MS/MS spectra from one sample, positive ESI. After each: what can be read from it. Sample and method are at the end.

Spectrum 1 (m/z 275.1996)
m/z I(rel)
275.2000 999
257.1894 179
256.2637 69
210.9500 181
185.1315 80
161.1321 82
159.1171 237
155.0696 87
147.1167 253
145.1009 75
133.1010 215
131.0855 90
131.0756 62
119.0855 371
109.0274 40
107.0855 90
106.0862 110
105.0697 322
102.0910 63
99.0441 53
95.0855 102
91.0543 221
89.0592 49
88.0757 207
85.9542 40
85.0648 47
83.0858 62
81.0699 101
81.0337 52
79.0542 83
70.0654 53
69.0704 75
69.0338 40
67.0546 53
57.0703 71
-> Neutral losses: H2O to 257.1894. By mass alone: 161.1321 C12H17+, 159.1171 C12H15+, 147.1167 C11H15+, 145.1009 C11H13+, 133.1010 C10H13+, 131.0855 C10H11+, 119.0855 C9H11+, 107.0855 C8H11+, 105.0697 C8H9+, 99.0441 C5H7O2+, 95.0855 C7H11+, 91.0543 C7H7+, 89.0592 C4H9O2+, 85.0648 C5H9O+, 83.0858 C6H11+, 81.0699 C6H9+, 81.0337 C5H5O+, 79.0542 C6H7+, 70.0654 C4H8N+, 69.0704 C5H9+, 69.0338 C4H5O+, 67.0546 C5H7+, 57.0703 C4H9+. Commonly read as 91.0543 (benzyl or tropylium), though other structures fit. RT = 5.2 min

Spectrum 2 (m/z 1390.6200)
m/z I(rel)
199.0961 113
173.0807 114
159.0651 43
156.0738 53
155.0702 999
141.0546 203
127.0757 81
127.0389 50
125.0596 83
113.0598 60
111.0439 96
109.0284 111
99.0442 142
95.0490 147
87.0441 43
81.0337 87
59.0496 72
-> By mass alone: 155.0702 C8H11O3+, 141.0546 C7H9O3+, 127.0757 C7H11O2+, 125.0596 C7H9O2+, 113.0598 C6H9O2+, 111.0439 C6H7O2+, 109.0284 C6H5O2+, 99.0442 C5H7O2+, 95.0490 C6H7O+, 81.0337 C5H5O+, 59.0496 C3H7O+. RT = 5.4 min

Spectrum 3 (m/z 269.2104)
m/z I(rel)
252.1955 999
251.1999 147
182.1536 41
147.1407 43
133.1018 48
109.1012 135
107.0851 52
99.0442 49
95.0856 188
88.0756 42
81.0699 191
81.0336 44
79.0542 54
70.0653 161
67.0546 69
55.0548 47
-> Neutral losses: H2O to 251.1999. By mass alone: 109.1012 C8H13+, 107.0851 C8H11+, 95.0856 C7H11+, 81.0699 C6H9+, 79.0542 C6H7+, 67.0546 C5H7+. RT = 4.8 min

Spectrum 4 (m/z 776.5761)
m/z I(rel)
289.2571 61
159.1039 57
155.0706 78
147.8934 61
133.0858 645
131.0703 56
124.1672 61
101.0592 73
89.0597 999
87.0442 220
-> Ion formula probably C38H82NO14+. Class: Organooxygen compounds. Confidence 0.50. RT = 6.5 min.
Peak formulas, by exact mass: m/z 155.0706 C8H11O3+; m/z 133.0858 C6H13O3+; m/z 131.0703 C6H11O3+; m/z 101.0592 C5H9O2+; m/z 89.0597 C4H9O2+; m/z 87.0442 C4H7O2+
Candidates for C38H78O14 [M+NH4]+, with the chance of each: CCCCCCCCCCCCOCCOCCOCCOCCOCCOCCOCCOCCOCCOCCOCCOCCOCCO: 0.42; something else: 0.58

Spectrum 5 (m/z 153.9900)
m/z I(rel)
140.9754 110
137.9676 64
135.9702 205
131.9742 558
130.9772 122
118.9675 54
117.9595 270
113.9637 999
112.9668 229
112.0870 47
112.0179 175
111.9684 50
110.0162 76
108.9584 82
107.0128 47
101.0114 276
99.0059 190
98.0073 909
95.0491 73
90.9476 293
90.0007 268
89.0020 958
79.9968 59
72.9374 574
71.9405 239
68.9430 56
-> Reads as inorganic or metal-containing ion. Confidence 0.80. RT = 7.3 min

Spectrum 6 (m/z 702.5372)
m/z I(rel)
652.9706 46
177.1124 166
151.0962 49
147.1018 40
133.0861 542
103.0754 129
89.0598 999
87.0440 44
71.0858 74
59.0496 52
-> Ion formula probably C35H76NO12+. Confidence 0.58. RT = 6.8 min.
Peak formulas, by exact mass: m/z 177.1124 C8H17O4+; m/z 151.0962 C6H15O4+; m/z 147.1018 C7H15O3+; m/z 133.0861 C6H13O3+; m/z 103.0754 C5H11O2+; m/z 89.0598 C4H9O2+; m/z 87.0440 C4H7O2+; m/z 71.0858 C5H11+; m/z 59.0496 C3H7O+
Candidates for C35H72O12 [M+NH4]+, with the chance of each: CCCCCCCCCCCCCOCCOCCOCCOCCOCCOCCOCCOCCOCCOCCOCCO: 0.41; something else: 0.59

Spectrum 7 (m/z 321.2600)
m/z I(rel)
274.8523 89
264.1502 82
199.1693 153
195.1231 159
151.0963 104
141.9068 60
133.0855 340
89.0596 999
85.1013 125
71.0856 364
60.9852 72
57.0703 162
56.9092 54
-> By mass alone: 89.0596 C4H9O2+, 85.1013 C6H13+, 71.0856 C5H11+, 57.0703 C4H9+. Commonly read as 89.0596 (polyethylene glycol unit), though other structures fit. RT = 5.7 min

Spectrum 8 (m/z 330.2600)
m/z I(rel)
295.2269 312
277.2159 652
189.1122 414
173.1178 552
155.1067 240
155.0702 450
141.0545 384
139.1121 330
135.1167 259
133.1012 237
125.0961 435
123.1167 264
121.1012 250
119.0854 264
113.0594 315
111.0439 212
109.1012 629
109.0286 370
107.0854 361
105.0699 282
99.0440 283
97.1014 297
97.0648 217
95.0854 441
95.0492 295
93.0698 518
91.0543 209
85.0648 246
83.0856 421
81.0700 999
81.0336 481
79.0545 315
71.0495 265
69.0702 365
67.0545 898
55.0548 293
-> By mass alone: 125.0961 C8H13O+, 123.1167 C9H15+, 121.1012 C9H13+, 119.0854 C9H11+, 113.0594 C6H9O2+, 111.0439 C6H7O2+, 109.1012 C8H13+, 109.0286 C6H5O2+, 107.0854 C8H11+, 105.0699 C8H9+, 99.0440 C5H7O2+, 97.1014 C7H13+, 97.0648 C6H9O+, 95.0854 C7H11+, 95.0492 C6H7O+, 93.0698 C7H9+, 91.0543 C7H7+, 85.0648 C5H9O+, 83.0856 C6H11+, 81.0700 C6H9+, 81.0336 C5H5O+, 79.0545 C6H7+, 71.0495 C4H7O+, 69.0702 C5H9+, 67.0545 C5H7+, 55.0548 C4H7+. Commonly read as 91.0543 (benzyl or tropylium), though other structures fit. RT = 5.6 min

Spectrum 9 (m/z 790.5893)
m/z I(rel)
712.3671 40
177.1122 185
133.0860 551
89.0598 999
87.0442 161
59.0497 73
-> Ion formula probably C39H84NO14+. Confidence 0.58. RT = 6.7 min.
Peak formulas, by exact mass: m/z 177.1122 C8H17O4+; m/z 133.0860 C6H13O3+; m/z 89.0598 C4H9O2+; m/z 87.0442 C4H7O2+; m/z 59.0497 C3H7O+
Candidates for C39H80O14 [M+NH4]+, with the chance of each: CCCCCCCCCCCCCOCCOCCOCCOCCOCCOCCOCCOCCOCCOCCOCCOCCOCCO: 0.29; something else: 0.71

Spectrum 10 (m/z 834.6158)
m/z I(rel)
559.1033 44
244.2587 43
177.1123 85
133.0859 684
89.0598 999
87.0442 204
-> [M+NH4]+ of C41H84O15; a weak lead is CCCCCCCCCCCCCOCCOCCOCCOCCOCCOCCOCCOCCOCCOCCOCCOCCOCCOCCO or something close to it. Confidence 0.68. RT = 6.7 min.
Peak formulas, by exact mass: m/z 177.1123 C8H17O4+; m/z 133.0859 C6H13O3+; m/z 89.0598 C4H9O2+; m/z 87.0442 C4H7O2+
Candidates for C41H84O15 [M+NH4]+, with the chance of each: CCCCCCCCCCCCCOCCOCCOCCOCCOCCOCCOCCOCCOCCOCCOCCOCCOCCOCCO: 0.68; something else: 0.32

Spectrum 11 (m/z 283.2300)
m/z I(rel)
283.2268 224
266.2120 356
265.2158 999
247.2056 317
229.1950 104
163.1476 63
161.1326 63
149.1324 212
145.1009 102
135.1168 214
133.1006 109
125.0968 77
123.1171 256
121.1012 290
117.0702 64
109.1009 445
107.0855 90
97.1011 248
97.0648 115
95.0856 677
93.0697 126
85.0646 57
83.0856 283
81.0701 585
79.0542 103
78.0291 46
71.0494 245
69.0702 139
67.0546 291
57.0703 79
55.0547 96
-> By mass alone: 83.0856 C6H11+, 81.0701 C6H9+, 79.0542 C6H7+, 71.0494 C4H7O+, 69.0702 C5H9+, 67.0546 C5H7+, 57.0703 C4H9+, 55.0547 C4H7+. RT = 5.2 min

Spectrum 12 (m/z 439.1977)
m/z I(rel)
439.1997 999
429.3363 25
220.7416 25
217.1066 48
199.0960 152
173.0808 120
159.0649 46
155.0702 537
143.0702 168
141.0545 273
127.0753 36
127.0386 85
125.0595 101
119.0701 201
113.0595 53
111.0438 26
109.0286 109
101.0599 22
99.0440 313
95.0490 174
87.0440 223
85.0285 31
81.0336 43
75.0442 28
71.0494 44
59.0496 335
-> Ion formula probably C23H27N4O5+. Confidence 0.57. RT = 5.5 min.
Peak formulas, by exact mass: m/z 439.1997 C23H27N4O5+ precursor; m/z 217.1066 C10H17O5+; m/z 199.0960 C10H15O4+; m/z 173.0808 C8H13O4+; m/z 159.0649 C7H11O4+; m/z 155.0702 C8H11O3+; m/z 143.0702 C7H11O3+; m/z 141.0545 C7H9O3+; m/z 127.0753 C7H11O2+; m/z 127.0386 C6H7O3+; m/z 125.0595 C7H9O2+; m/z 119.0701 C5H11O3+; m/z 113.0595 C6H9O2+; m/z 111.0438 C6H7O2+; m/z 109.0286 C6H5O2+; m/z 101.0599 C5H9O2+; m/z 99.0440 C5H7O2+; m/z 95.0490 C6H7O+; m/z 87.0440 C4H7O2+; m/z 85.0285 C4H5O2+; m/z 81.0336 C5H5O+; m/z 75.0442 C3H7O2+; m/z 71.0494 C4H7O+; m/z 59.0496 C3H7O+

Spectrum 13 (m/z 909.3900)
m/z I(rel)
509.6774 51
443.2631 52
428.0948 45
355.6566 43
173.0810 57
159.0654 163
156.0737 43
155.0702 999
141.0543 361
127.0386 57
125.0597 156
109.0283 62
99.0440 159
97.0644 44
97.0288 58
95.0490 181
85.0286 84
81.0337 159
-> By mass alone: 159.0654 C7H11O4+, 155.0702 C8H11O3+, 141.0543 C7H9O3+, 125.0597 C7H9O2+, 109.0283 C6H5O2+, 99.0440 C5H7O2+, 97.0288 C5H5O2+, 95.0490 C6H7O+, 85.0286 C4H5O2+, 81.0337 C5H5O+. RT = 4.8 min

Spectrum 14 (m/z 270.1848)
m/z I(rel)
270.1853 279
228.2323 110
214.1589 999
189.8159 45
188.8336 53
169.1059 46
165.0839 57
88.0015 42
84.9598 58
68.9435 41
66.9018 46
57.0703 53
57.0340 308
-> Ion C18H24NO+, likely [M+H]+ of C18H23NO; structure open. A better scan would help confirm this. Confidence 0.75. RT = 6.8 min.
Peak formulas, by exact mass: m/z 270.1853 C18H24NO+ precursor; m/z 214.1589 C15H20N+ (C3H4O lost); m/z 57.0703 C4H9+; m/z 57.0340 C3H5O+

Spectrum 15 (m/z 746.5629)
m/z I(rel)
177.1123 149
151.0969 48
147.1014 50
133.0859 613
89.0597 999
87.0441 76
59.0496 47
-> [M+NH4]+ of C37H76O13; a weak lead is CCCCCCCCCCCCCOCCOCCOCCOCCOCCOCCOCCOCCOCCOCCOCCOCCO or something close to it. Class: Organooxygen compounds. Confidence 0.52. RT = 6.7 min.
Peak formulas, by exact mass: m/z 177.1123 C8H17O4+; m/z 151.0969 C6H15O4+; m/z 147.1014 C7H15O3+; m/z 133.0859 C6H13O3+; m/z 89.0597 C4H9O2+; m/z 87.0441 C4H7O2+; m/z 59.0496 C3H7O+
Candidates for C37H76O13 [M+NH4]+, with the chance of each: CCCCCCCCCCCCCOCCOCCOCCOCCOCCOCCOCCOCCOCCOCCOCCOCCO: 0.28; CC(C)CCCCCCCCCCOCCOCCOCCOCCOCCOCCOCCOCCOCCOCCOCCOCCO: 0.04; something else: 0.68

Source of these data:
Sample origin: Homo sapiens
Instrument: Q Exactive
Preparation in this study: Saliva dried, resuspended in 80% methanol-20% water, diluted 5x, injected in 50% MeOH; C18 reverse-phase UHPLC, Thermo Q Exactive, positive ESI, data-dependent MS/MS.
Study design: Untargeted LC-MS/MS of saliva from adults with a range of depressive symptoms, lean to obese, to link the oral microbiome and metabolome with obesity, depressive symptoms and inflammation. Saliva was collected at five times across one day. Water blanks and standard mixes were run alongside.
Extract: 80% methanol
Time: 12:00 h
Material: saliva
Dataset: SEED - Saliva Dataset
MassIVE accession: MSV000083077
